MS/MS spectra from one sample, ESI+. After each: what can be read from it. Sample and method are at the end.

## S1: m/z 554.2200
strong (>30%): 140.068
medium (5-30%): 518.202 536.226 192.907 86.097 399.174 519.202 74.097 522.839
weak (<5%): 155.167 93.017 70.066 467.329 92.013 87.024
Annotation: Small ions: 86.097 C5H12N+, 74.097 C4H12N+. Elutes at 5.5 min.

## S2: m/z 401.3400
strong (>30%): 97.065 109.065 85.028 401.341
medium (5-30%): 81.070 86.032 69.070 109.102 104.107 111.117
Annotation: Ion formula probably C27H45O2+. This scan alone may not settle the call. Confidence 0.54. Elutes at 6.1 min.
Structure candidates for C27H44O2 [M+H]+, most likely first: CC(C)CC(O)CC(C)C1CCC2C3CCC4=CC(=O)CCC4(C)C3CCC12C (0.08) | 3-oxocholest-4-en-26-ol, CC(CO)CCCC(C)C1CCC2C3CCC4=CC(=O)CCC4(C)C3CCC12C (0.07) | 25-Hydroxycholest-4-en-3-one, CC(CCCC(C)(C)O)C1CCC2C3CCC4=CC(=O)CCC4(C)C3CCC12C (0.03) | none of these (0.82)
Peak assignments: 69.070 C5H9+ | 81.070 C6H9+ | 85.028 C4H5O2+ | 97.065 C6H9O+ | 109.065 C7H9O+ | 109.102 C8H13+ | 111.117 C8H15+ | 401.341 C27H45O2+ precursor

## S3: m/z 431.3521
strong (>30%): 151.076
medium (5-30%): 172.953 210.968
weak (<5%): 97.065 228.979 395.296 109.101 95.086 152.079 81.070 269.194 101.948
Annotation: Ranked ion formulas (unconfirmed): C28H47O3+ 0.55. Top candidate: [M+H]+ of C28H46O3. Under C28H47O3+: fragments: 151.076 C9H11O2+, 97.065 C6H9O+. Elutes at 6.1 min.

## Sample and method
Species: Mus musculus
Acquired on: Q Exactive
Material: jejunum
Method: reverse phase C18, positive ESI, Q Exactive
Extract: methanol-water (1:1)
Title: ABX 3D Mouse Plates 1-16
Accession: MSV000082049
